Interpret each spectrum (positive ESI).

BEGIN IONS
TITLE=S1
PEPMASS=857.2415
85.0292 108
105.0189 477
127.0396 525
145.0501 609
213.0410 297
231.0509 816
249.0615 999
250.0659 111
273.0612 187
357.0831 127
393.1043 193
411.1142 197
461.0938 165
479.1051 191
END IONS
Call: Low-mass fragments fit 145.0501 C6H9O4+, 127.0396 C6H7O3+, 105.0189 C3H5O4+, 85.0292 C4H5O2+. RT 5.5 min.

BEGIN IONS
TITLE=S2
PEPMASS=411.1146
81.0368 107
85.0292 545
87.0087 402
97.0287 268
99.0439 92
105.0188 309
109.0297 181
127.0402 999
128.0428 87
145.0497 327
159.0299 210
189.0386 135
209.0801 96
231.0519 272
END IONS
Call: Neutral losses: C6H12O6 to 231.0519, C12H20O10 to 87.0087. Low-mass fragments fit 105.0188 C3H5O4+, 97.0287 C5H5O2+, 85.0292 C4H5O2+. RT 5.5 min.

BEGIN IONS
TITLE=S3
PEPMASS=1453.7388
149.1358 122
159.1173 102 C12H15+
161.1341 97
173.1366 106
189.1650 176 C14H21+
243.0873 99 C11H15O6+
255.2111 122 C19H27+
283.2086 220
411.2535 215 C26H35O4+
429.2652 999 C26H37O5+
430.2721 191 C26H38O5+•
431.2813 279 C26H39O5+
432.2836 111
447.2767 216 C26H39O6+
END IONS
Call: Best ion formula, uncertain: C71H114NaO29+. This ion alone may not settle the call. Estimated probability 0.73. RT 5.6 min.

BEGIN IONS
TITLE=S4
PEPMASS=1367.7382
159.1180 240 C12H15+
161.1333 192 C12H17+
173.1331 204 C13H17+
187.1488 238 C14H19+
189.1647 202 C14H21+
271.2430 227 C20H31+
283.2081 406
299.2005 179 C20H27O2+
393.2454 183
411.2505 238
429.2654 999 C26H37O5+
430.2658 372 C33H34+•
447.2747 505 C26H39O6+
575.3204 248
END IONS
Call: Best ion formula, uncertain: C70H111O26+. This ion alone may not settle the call. Estimated probability 0.74. RT 5.6 min.

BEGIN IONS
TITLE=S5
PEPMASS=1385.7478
159.1180 218 C12H15+
161.1331 213 C12H17+
189.1648 190 C14H21+
243.0870 175 C11H15O6+
283.2075 246 C20H27O+
301.2182 225 C20H29O2+
309.1191 185 C12H21O9+
393.2430 205 C26H33O3+
411.2559 335
429.2645 999 C26H37O5+
430.2687 296
447.2762 681 C26H39O6+
448.2801 183
575.3229 191
END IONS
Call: Best ion formula, uncertain: C70H113O27+. Estimated probability 0.75. RT 5.6 min.

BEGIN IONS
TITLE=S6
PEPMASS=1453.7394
111.0441 89 C6H7O2+
127.0391 91 C6H7O3+
159.1179 139 C12H15+
161.1324 101 C12H17+
187.1486 97 C14H19+
271.2423 95 C20H31+
283.2061 202 C20H27O+
301.2166 93 C20H29O2+
393.2422 90
411.2537 194 C26H35O4+
429.2654 999 C26H37O5+
430.2682 252
447.2758 163 C26H39O6+
575.3220 142
END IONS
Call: Best ion formula, uncertain: C71H114NaO29+. This ion alone may not settle the call. Estimated probability 0.69. RT 5.6 min.

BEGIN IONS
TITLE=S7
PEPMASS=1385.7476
119.0860 222 C9H11+
129.0549 190 C6H9O3+
147.0666 260
159.1175 222 C12H15+
161.1330 197 C12H17+
187.1482 224 C14H19+
189.1650 212 C14H21+
283.2085 332
301.2181 262 C20H29O2+
393.2443 201 C26H33O3+
411.2544 348 C26H35O4+
429.2650 999 C26H37O5+
430.2690 276
447.2761 700 C26H39O6+
END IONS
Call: Best ion formula, uncertain: C70H113O27+. Estimated probability 0.75. RT 5.6 min.

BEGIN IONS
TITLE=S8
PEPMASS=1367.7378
121.1018 198 C9H13+
149.1334 210 C11H17+
159.1172 247 C12H15+
161.1329 200 C12H17+
187.1499 205
189.1655 227
255.2122 210 C19H27+
271.2424 207 C20H31+
281.1912 200 C20H25O+
283.2060 343 C20H27O+
411.2553 375 C26H35O4+
429.2644 999 C26H37O5+
430.2677 304
447.2752 604 C26H39O6+
END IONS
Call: Best ion formula, uncertain: C70H111O26+. This ion alone may not settle the call. Estimated probability 0.73. RT 5.6 min.

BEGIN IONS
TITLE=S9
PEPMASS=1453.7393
159.1178 137 C12H15+
161.1329 130 C12H17+
187.1494 119 C14H19+
189.1648 134 C14H21+
271.2430 130 C20H31+
283.2070 274 C20H27O+
301.2166 166 C20H29O2+
393.2437 139 C26H33O3+
411.2551 305 C26H35O4+
429.2646 999 C26H37O5+
430.2688 295
447.2758 339 C26H39O6+
448.2798 129
575.3228 166
END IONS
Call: Best ion formula, uncertain: C71H114NaO29+. This ion alone may not settle the call. Estimated probability 0.64. RT 5.6 min.

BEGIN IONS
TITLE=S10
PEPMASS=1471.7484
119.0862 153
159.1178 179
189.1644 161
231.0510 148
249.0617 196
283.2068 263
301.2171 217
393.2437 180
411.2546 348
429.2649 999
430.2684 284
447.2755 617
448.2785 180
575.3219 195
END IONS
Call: Low-mass fragments fit 159.1178 C12H15+, 119.0862 C9H11+. RT 5.7 min.

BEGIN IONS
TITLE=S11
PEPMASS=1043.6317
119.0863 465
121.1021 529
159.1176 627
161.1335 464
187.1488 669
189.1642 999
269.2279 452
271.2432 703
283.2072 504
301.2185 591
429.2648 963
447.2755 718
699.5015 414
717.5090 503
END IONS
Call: Low-mass fragments fit 161.1335 C12H17+, 159.1176 C12H15+, 121.1021 C9H13+, 119.0863 C9H11+. RT 5.7 min.

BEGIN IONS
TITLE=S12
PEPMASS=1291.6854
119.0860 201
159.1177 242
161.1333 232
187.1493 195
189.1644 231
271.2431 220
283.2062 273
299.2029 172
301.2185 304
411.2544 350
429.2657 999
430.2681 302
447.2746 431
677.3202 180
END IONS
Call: Low-mass fragments fit 161.1333 C12H17+, 159.1177 C12H15+, 119.0860 C9H11+. RT 5.7 min.

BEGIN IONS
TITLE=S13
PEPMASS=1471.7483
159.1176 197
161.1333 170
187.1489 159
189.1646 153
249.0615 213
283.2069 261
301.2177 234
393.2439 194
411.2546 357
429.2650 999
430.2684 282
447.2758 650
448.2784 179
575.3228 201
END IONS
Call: Low-mass fragments fit 161.1333 C12H17+, 159.1176 C12H15+. RT 5.7 min.

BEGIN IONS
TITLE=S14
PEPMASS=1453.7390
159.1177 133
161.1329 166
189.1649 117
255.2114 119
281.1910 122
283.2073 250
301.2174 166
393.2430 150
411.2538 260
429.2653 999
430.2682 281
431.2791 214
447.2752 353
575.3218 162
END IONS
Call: Low-mass fragments fit 161.1329 C12H17+, 159.1177 C12H15+. RT 5.7 min.

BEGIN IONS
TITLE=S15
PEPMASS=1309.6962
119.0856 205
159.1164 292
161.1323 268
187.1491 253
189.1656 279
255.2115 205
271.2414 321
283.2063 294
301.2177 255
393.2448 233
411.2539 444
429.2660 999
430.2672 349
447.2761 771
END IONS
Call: Low-mass fragments fit 161.1323 C12H17+, 119.0856 C9H11+. RT 5.7 min.

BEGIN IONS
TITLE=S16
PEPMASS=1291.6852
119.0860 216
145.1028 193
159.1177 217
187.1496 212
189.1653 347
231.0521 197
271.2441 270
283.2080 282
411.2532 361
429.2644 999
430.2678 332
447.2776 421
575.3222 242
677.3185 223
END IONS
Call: Low-mass fragments fit 159.1177 C12H15+, 119.0860 C9H11+. RT 5.7 min.

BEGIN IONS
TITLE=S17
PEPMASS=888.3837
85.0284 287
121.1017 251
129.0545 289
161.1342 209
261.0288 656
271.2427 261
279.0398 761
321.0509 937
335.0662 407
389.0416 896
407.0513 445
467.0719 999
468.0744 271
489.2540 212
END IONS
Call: Low-mass fragments fit 121.1017 C9H13+, 85.0284 C4H5O2+. RT 5.7 min.

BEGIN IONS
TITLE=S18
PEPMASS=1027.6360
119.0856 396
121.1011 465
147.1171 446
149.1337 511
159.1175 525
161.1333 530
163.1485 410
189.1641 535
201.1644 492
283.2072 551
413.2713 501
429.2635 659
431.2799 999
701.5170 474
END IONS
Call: Low-mass fragments fit 163.1485 C12H19+, 161.1333 C12H17+, 159.1175 C12H15+, 147.1171 C11H15+, 121.1011 C9H13+, 119.0856 C9H11+. RT 5.7 min.

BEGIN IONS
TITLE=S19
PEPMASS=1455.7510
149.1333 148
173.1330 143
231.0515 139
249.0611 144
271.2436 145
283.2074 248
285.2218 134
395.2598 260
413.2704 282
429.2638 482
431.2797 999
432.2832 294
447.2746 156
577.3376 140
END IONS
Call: Low-mass fragments fit 173.1330 C13H17+, 149.1333 C11H17+. RT 5.7 min.

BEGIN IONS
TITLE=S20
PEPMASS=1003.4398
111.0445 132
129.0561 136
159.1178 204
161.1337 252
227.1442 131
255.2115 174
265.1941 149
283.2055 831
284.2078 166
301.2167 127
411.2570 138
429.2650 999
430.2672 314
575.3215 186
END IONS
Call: Low-mass fragments fit 159.1178 C12H15+, 111.0445 C6H7O2+. RT 5.8 min.

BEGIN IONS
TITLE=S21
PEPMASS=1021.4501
119.0862 200 C9H11+
129.0559 168 C6H9O3+
159.1174 228 C12H15+
161.1346 223
189.1642 326 C14H21+
203.1803 134 C15H23+
255.2121 309 C19H27+
283.2068 599 C20H27O+
301.2159 158 C20H29O2+
411.2540 187 C26H35O4+
429.2639 999 C26H37O5+
430.2684 247
447.2772 227
575.3218 175 C32H47O9+
END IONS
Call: Best ion formula, uncertain: C47H73O24+. Estimated probability 0.70. RT 5.8 min.

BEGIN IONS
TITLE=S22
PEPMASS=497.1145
85.0288 451 C4H5O2+
87.0079 129 C3H3O3+
97.0289 358 C5H5O2+
105.0193 195 C3H5O4+
109.0288 295 C6H5O2+
123.0425 172
127.0394 999 C6H7O3+
129.0176 131 C5H5O4+
145.0516 117
159.0300 197 C6H7O5+
169.0502 113 C8H9O4+
189.0391 126 C7H9O6+
213.0432 118
231.0496 127 C9H11O7+
END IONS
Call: Best ion formula, uncertain: C18H25O16+. Estimated probability 0.77. RT 5.8 min.

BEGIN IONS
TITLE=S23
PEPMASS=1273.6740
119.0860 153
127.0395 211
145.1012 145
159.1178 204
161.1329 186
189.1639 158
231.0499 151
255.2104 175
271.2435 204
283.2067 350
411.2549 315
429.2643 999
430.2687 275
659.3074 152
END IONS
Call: Low-mass fragments fit 161.1329 C12H17+, 159.1178 C12H15+, 145.1012 C11H13+, 127.0395 C6H7O3+, 119.0860 C9H11+. RT 5.9 min.

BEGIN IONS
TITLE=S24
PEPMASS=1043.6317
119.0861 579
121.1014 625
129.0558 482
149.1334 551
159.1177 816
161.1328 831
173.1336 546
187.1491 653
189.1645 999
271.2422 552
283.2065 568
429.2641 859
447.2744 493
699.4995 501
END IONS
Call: Low-mass fragments fit 173.1336 C13H17+, 161.1328 C12H17+, 159.1177 C12H15+, 149.1334 C11H17+, 121.1014 C9H13+, 119.0861 C9H11+. RT 5.9 min.

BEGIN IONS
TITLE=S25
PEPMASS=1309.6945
119.0859 234 C9H11+
159.1171 313 C12H15+
161.1331 233 C12H17+
187.1486 309 C14H19+
189.1640 279 C14H21+
255.2114 240 C19H27+
271.2434 253 C20H31+
283.2063 328 C20H27O+
299.2015 214 C20H27O2+
301.2172 353 C20H29O2+
411.2545 411 C26H35O4+
429.2644 999 C26H37O5+
430.2675 277
447.2758 639 C26H39O6+
END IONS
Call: Best ion formula, uncertain: C74H101O20+. This ion alone may not settle the call. Estimated probability 0.60. RT 5.9 min.

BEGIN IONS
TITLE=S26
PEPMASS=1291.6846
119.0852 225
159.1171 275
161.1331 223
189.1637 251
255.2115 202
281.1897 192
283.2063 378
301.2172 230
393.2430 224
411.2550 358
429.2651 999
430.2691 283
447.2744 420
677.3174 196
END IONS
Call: Low-mass fragments fit 161.1331 C12H17+, 159.1171 C12H15+, 119.0852 C9H11+. RT 5.9 min.

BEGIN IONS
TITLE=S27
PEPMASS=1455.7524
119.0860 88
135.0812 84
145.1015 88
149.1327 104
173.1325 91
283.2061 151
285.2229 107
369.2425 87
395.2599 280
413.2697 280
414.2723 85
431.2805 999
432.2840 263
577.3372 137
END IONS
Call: Low-mass fragments fit 173.1325 C13H17+, 149.1327 C11H17+, 145.1015 C11H13+, 135.0812 C9H11O+, 119.0860 C9H11+. RT 5.9 min.

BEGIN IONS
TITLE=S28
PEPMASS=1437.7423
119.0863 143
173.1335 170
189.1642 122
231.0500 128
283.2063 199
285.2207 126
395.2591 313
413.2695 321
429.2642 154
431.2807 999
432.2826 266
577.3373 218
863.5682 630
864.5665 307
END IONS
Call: Low-mass fragments fit 173.1335 C13H17+, 119.0863 C9H11+. RT 5.9 min.

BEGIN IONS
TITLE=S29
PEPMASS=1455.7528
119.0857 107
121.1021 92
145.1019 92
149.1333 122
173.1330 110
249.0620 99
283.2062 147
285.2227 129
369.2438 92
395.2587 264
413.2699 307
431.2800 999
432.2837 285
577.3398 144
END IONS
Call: Low-mass fragments fit 173.1330 C13H17+, 149.1333 C11H17+, 145.1019 C11H13+, 121.1021 C9H13+, 119.0857 C9H11+. RT 6.0 min.

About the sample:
Species named by the depositors: Homo sapiens
MS platform: maXis
Study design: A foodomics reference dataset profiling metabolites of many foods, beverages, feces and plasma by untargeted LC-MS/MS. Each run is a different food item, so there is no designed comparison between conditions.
Material: green.pepper
Method: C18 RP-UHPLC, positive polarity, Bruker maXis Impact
Extract: ethanol
Study: CIAO C18-LC-MS/MS Positive Polarity
